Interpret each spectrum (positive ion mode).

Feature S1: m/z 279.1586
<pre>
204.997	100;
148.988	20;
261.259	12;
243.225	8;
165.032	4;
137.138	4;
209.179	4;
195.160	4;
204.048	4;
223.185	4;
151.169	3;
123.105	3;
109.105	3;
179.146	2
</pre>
Ion formula C16H23O4+; adduct and structure open. A better scan would help confirm this. Much of the strong signal is not assigned to this ion. Observed at 7.3 min.

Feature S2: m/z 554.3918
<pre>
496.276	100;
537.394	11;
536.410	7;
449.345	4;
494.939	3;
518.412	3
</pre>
Best ion formula, uncertain: C26H57N3O7P+. A better scan would help confirm this. Much of the strong signal is not assigned to this ion. Observed at 7.4 min.

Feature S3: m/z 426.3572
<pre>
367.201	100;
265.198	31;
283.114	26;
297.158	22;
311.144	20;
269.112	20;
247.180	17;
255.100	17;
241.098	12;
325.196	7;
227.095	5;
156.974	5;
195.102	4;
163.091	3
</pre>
Ion formula C25H48NO4+; adduct and structure open. A better scan would help confirm this. Much of the strong signal is not assigned to this ion. Observed at 7.5 min.

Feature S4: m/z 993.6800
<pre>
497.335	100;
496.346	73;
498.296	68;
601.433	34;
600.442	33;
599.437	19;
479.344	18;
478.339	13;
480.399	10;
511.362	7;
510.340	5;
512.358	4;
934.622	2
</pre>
Best ion formula, uncertain: C48H101N2O14P2+. What was isolated is the M+2 isotope of that ion. Observed at 7.6 min.

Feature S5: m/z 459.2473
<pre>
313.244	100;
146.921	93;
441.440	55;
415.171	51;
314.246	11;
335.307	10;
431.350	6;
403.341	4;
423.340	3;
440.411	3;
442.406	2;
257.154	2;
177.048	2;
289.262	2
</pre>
Best ion formula, uncertain: C21H41NaO7P+. A better scan would help confirm this. Observed at 7.7 min.

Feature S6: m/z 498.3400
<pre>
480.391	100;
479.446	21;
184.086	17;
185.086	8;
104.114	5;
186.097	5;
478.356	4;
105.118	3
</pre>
Best ion formula, uncertain: C27H48NO7+. A better scan would help confirm this. Much of the strong signal is not assigned to this ion. Observed at 7.7 min.

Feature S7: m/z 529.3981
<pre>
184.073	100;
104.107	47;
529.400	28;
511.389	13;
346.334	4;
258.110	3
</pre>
Neutral losses: H2O to 511.389. Tentative formulas, best first: C32H53N2O4+ (score 0.81, explains 89%). If right, neutral C32H52N2O4, [M+H]+. Assuming C32H53N2O4+: main product ions: 511.389 C32H51N2O3+, 104.107 C5H14NO+. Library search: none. Observed at 7.8 min.

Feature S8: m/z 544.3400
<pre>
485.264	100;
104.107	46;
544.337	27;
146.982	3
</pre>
Best ion formula, uncertain: C28H51NO7P+. Observed at 7.9 min.

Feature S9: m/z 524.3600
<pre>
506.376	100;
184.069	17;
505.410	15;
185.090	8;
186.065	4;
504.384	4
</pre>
Best ion formula, uncertain: C26H53NO7P+. What was isolated is the M+2 isotope of that ion. Observed at 7.9 min.

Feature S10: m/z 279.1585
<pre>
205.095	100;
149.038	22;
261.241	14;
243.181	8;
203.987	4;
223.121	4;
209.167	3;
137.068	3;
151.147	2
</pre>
Best ion formula, uncertain: C16H23O4+. A better scan would help confirm this. Much of the strong signal is not assigned to this ion. Observed at 7.9 min.

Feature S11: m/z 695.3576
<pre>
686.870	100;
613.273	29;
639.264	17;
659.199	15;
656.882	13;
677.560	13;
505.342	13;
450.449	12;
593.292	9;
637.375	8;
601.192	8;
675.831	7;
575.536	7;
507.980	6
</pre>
Best ion formula, uncertain: C35H57N2O8P2+. Another ion of the same compound would help confirm this. Much of the strong signal is not assigned to this ion. Observed at 7.9 min.

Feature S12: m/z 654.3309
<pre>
581.241	100 (C29H43O8P2+ (loss of C4H11N));
654.333	55 (precursor);
598.269	55 (C29H46NO8P2+ (loss of C4H8));
637.305	53 (C33H51O8P2+ (loss of NH3));
369.182	52 (C19H30O5P+);
184.073	26 (C5H15NO4P+);
525.176	21;
542.208	17 (C25H38NO8P2+ (loss of C8H16));
313.120	8 (C15H22O5P+);
393.089	7;
181.027	6;
283.110	6 (C14H20O4P+);
230.094	5 (C10H17NO3P+);
280.307	4
</pre>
Best ion formula, uncertain: C33H54NO8P2+. A better scan would help confirm this. Observed at 8.0 min.

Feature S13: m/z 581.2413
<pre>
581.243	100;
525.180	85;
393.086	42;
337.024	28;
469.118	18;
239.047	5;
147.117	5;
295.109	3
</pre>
Neutral losses: C4H8 to 525.180. Low-mass fragments fit 147.117 C11H15+. Tentative formulas, best first: C23H42NaO15+ (score 0.30, explains 97%); C29H43O8P2+ (score 0.17, explains 100%). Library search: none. Observed at 8.0 min.

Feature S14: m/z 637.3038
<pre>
581.242	100 (C29H43O8P2+ (loss of C4H8));
525.180	38 (C25H35O8P2+ (loss of C8H16));
393.086	16 (C15H23O8P2+);
637.305	13 (precursor);
337.024	7 (C11H15O8P2+);
469.117	4
</pre>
Best ion formula, uncertain: C33H51O8P2+. Another ion of the same compound would help confirm this. Observed at 8.1 min.

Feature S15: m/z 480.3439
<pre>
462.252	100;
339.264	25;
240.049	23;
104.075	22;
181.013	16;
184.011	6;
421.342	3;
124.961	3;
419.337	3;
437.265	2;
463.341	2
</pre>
Ion formula C24H51NO6P+; adduct and structure open. A better scan would help confirm this. Observed at 8.2 min.

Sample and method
Source: Homo sapiens
Mass spectrometer: LTQ Velos ETD
Clinical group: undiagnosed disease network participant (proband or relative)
Material: blood plasma
Method: LC-MS/MS lipidomics positive mode
Study: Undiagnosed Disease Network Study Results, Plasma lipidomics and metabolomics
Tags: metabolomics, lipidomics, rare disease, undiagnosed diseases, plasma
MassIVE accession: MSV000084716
